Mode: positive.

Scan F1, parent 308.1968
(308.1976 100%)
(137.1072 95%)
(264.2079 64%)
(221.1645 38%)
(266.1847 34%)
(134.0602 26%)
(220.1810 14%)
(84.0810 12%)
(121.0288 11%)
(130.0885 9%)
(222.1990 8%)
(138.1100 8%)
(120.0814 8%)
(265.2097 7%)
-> C16H26N3O3+; most likely C16H25N3O3 as [M+H]+. No structure assigned. Likely class: Carboxylic acids and derivatives. This scan alone may not settle the call. Retention 1.9 min.
Peak formulas, by exact mass: 308.1976: C16H26N3O3+ (precursor) | 266.1847: C14H24N3O2+ (C2H2O lost) | 264.2079: C15H26N3O+ (CO2 lost) | 221.1645: C13H21N2O+ (C3H5NO2 lost) | 220.1810: C13H22N3+ (C3H4O3 lost) | 137.1072: C8H13N2+ | 134.0602: C8H8NO+ | 121.0288: C7H5O2+ | 120.0814: C8H10N+ | 84.0810: C5H10N+

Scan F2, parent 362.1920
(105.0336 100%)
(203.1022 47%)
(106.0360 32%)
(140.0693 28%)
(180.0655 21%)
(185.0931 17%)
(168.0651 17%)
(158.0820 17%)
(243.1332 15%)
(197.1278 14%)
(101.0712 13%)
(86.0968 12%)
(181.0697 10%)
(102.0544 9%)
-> C15H28N3O7+; most likely C15H27N3O7 as [M+H]+. No structure assigned. This scan alone may not settle the call. Retention 2.0 min.
Peak formulas, by exact mass: 243.1332: C11H19N2O4+ | 203.1022: C8H15N2O4+ | 197.1278: C10H17N2O2+ | 185.0931: C8H13N2O3+ | 180.0655: C9H10NO3+ | 168.0651: C8H10NO3+ | 158.0820: C7H12NO3+ | 140.0693: C7H10NO2+ | 105.0336: C7H5O+ | 102.0544: C4H8NO2+ | 101.0712: C4H9N2O+ | 86.0968: C5H12N+

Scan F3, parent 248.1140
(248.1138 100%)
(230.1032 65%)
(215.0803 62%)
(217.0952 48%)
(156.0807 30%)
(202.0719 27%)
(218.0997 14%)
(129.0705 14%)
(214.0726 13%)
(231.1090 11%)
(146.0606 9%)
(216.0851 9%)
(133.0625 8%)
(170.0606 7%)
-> C11H14N5O2+; most likely C11H13N5O2 as [M+H]+. No structure assigned. Retention 2.0 min.
Structure candidates for C11H13N5O2 [M+H]+, most likely first: CC(CO)c1cn2c3nc[nH]c3c(=O)n(C)c2n1 (in silico) (0.14) | not listed (0.86)
Peak formulas, by exact mass: 248.1138: C11H14N5O2+ (precursor) | 230.1032: C11H12N5O+ (H2O lost) | 214.0726: C10H8N5O+ (CH6O lost) | 202.0719: C9H8N5O+ (C2H6O lost) | 146.0606: C9H8NO+

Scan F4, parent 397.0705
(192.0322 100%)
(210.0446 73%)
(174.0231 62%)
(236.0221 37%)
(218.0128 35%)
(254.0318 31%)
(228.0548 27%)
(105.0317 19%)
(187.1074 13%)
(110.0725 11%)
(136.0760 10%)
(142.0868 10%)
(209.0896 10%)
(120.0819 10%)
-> Ranked ion formulas (unconfirmed): C16H17N2O8S+ 0.09. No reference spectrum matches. Retention 2.0 min.

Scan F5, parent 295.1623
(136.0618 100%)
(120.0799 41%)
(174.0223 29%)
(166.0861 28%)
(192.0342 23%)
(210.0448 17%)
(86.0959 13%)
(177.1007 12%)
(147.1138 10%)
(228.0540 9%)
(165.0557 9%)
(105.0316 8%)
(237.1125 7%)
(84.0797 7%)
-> Tentatively H-Tyr-Leu-OH, CC(C)CC(NC(=O)C(N)Cc1ccc(O)cc1)C(=O)O or a related isomer (C15H22N2O4, [M+H]+). Likely class: Carboxylic acids and derivatives. This scan alone may not settle the call. Retention 2.1 min.
Structure candidates for C15H22N2O4 [M+H]+, most likely first: H-Tyr-Leu-OH, CC(C)CC(NC(=O)C(N)Cc1ccc(O)cc1)C(=O)O (0.08) | H-Tyr-Ile-OH, CCC(C)C(NC(=O)C(N)Cc1ccc(O)cc1)C(=O)O (0.05) | H-Leu-Tyr-OH, CC(C)CC(N)C(=O)NC(Cc1ccc(O)cc1)C(=O)O (0.03) | not listed (0.84)
Peak formulas, by exact mass: 237.1125: C13H17O4+ (C2H6N2 lost) | 177.1007: C10H13N2O+ | 166.0861: C9H12NO2+ | 165.0557: C9H9O3+ | 147.1138: C6H15N2O2+ | 136.0618: C4H10NO4+ | 120.0799: C8H10N+ | 105.0316: C7H5O+ | 86.0959: C5H12N+ | 84.0797: C5H10N+

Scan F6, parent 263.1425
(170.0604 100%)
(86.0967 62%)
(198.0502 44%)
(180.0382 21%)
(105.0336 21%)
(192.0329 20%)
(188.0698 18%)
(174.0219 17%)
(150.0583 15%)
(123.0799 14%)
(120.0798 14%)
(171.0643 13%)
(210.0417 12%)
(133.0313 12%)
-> Low-mass fragments fit 86.0967 C5H12N+. No formula scored well. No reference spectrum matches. Retention 2.1 min.

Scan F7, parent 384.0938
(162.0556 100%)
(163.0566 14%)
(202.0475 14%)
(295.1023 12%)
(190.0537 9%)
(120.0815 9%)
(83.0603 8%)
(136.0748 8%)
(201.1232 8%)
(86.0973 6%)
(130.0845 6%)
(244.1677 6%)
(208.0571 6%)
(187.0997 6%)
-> C16H18NO10+; most likely C16H17NO10 as [M+H]+. No structure assigned. Retention 2.1 min.
Peak formulas, by exact mass: 202.0475: C11H8NO3+ | 162.0556: C9H8NO2+ | 136.0748: C8H10NO+ | 130.0845: C6H12NO2+ | 120.0815: C8H10N+ | 86.0973: C5H12N+

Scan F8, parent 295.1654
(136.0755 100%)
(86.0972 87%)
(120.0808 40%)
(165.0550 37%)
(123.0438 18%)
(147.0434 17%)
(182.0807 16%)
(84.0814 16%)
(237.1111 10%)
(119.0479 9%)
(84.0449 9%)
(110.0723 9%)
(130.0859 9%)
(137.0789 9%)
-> Tentatively H-Leu-Tyr-OH, CC(C)CC(N)C(=O)NC(Cc1ccc(O)cc1)C(=O)O or a related isomer (C15H22N2O4, [M+H]+). Likely class: Carboxylic acids and derivatives. Retention 2.2 min.
Structure candidates for C15H22N2O4 [M+H]+, most likely first: H-Leu-Tyr-OH, CC(C)CC(N)C(=O)NC(Cc1ccc(O)cc1)C(=O)O (0.55) | Ile-Tyr, CCC(C)C(N)C(=O)NC(Cc1ccc(O)cc1)C(=O)O (0.09) | not listed (0.36)
Peak formulas, by exact mass: 237.1111: C13H17O4+ (C2H6N2 lost) | 182.0807: C9H12NO3+ | 165.0550: C9H9O3+ | 147.0434: C9H7O2+ | 136.0755: C8H10NO+ | 130.0859: C6H12NO2+ | 123.0438: C7H7O2+ | 120.0808: C8H10N+ | 119.0479: C8H7O+ | 86.0972: C5H12N+ | 84.0814: C5H10N+ | 84.0449: C4H6NO+

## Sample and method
Species: Mus musculus
Acquired on: maXis
Preparation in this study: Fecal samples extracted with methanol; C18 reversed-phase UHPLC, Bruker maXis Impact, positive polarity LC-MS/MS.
This injection: method: C18 RP-UHPLC, positive mode, maXis Impact; material: feces; extract: methanol
Data set: SEED Mouse Fecal
